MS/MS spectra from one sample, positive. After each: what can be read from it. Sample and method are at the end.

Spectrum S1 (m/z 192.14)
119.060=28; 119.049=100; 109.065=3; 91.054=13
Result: Unknown. Elutes at 8.6 min.

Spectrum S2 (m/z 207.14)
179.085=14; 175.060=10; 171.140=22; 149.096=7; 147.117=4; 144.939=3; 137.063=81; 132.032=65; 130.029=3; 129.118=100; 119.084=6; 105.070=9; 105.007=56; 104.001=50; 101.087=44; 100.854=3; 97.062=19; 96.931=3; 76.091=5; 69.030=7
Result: Not annotated. Elutes at 7.0 min.

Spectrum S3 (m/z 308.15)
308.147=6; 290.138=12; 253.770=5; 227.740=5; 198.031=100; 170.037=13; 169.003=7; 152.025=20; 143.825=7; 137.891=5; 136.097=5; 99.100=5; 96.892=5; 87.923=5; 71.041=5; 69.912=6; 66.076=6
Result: Not annotated. Elutes at 5.6 min.

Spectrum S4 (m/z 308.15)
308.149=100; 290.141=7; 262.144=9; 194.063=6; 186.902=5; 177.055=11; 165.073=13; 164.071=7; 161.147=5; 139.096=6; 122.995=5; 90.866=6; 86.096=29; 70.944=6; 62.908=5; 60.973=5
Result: No confident match or formula. Elutes at 5.8 min.

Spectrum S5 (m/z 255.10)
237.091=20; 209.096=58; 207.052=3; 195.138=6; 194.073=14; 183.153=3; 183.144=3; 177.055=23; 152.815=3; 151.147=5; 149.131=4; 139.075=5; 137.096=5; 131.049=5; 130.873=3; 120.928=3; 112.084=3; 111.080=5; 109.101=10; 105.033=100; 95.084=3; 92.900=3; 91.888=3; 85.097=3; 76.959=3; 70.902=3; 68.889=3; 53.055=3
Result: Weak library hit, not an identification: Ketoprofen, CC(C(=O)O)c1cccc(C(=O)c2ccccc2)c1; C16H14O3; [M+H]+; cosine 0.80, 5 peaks. Elutes at 9.7 min.

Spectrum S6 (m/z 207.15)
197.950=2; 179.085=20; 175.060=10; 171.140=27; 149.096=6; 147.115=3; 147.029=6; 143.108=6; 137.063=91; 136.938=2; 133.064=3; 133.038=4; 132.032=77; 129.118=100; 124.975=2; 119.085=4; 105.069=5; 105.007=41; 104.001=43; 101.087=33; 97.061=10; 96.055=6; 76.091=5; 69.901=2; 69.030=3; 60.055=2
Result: No annotation. Elutes at 6.9 min.

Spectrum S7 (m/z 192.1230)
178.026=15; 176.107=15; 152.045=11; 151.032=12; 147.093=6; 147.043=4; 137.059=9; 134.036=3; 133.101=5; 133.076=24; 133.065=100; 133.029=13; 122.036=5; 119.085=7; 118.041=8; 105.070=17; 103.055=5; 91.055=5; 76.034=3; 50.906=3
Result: Unknown. Elutes at 4.9 min.

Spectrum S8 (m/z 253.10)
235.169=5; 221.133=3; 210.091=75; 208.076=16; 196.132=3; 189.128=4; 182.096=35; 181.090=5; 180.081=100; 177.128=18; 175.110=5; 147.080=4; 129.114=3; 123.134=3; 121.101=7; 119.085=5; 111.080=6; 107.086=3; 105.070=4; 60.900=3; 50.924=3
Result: No confident match or formula. Elutes at 6.1 min.

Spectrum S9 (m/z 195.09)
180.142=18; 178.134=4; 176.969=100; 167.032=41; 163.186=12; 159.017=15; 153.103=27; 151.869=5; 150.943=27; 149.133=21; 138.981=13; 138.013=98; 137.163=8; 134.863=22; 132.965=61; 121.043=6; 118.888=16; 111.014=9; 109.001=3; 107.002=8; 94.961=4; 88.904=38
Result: Unknown. Elutes at 7.2 min.

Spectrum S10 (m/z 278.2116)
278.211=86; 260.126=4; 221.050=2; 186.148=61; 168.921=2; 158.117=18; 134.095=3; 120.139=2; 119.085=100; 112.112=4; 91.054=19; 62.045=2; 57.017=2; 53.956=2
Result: No annotation. Elutes at 4.8 min.

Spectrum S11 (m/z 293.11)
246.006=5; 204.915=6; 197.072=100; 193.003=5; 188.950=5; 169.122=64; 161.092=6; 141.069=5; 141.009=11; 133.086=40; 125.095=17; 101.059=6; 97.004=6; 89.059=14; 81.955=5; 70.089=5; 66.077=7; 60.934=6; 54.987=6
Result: Unassigned. Elutes at 7.8 min.

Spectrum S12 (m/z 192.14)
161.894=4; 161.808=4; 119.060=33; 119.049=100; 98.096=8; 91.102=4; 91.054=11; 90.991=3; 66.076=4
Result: No confident match or formula. Elutes at 8.8 min.

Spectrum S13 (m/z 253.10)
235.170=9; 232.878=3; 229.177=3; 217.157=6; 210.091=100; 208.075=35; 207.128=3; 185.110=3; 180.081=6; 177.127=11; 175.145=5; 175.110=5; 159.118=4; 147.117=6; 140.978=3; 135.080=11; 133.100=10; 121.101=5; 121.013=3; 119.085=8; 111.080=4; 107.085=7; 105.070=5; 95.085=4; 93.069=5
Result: Unassigned. Elutes at 6.3 min.

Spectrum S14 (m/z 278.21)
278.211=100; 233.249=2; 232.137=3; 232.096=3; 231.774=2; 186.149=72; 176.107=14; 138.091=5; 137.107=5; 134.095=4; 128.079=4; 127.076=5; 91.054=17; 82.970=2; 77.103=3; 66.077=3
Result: No confident match or formula. Elutes at 5.1 min.

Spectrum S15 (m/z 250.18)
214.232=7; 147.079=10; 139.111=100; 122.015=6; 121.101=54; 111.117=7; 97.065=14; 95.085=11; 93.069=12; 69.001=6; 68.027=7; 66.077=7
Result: Not annotated. Elutes at 8.4 min.

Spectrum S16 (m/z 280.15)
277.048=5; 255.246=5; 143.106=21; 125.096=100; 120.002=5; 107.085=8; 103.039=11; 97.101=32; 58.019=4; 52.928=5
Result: Unassigned. Elutes at 7.9 min.

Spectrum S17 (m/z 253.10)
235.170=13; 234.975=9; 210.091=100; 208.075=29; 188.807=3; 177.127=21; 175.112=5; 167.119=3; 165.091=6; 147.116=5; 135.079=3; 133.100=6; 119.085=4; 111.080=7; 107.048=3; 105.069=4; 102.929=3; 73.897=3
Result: No annotation. Elutes at 6.7 min.

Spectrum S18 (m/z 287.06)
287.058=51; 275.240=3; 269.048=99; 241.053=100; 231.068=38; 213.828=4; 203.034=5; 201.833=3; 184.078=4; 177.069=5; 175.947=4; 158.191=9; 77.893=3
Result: Unknown. Elutes at 9.2 min.

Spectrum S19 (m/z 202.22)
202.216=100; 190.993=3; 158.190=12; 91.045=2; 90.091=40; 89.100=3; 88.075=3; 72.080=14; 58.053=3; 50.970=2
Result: No confident match or formula. Elutes at 6.0 min.

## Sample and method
MS platform: LTQ Orbitrap XL
Study design: Non-target screening of polar organic contaminants in Swiss wastewater effluent using high resolution MS/MS.
Preparation in this study: LC-HRMS/MS on LTQ Orbitrap XL, positive electrospray ionization mode.
Method: positive mode, LTQ Orbitrap XL
Material: wastewater effluent
Dataset: Characterising Swiss Wastewater with HR-MS/MS 2014
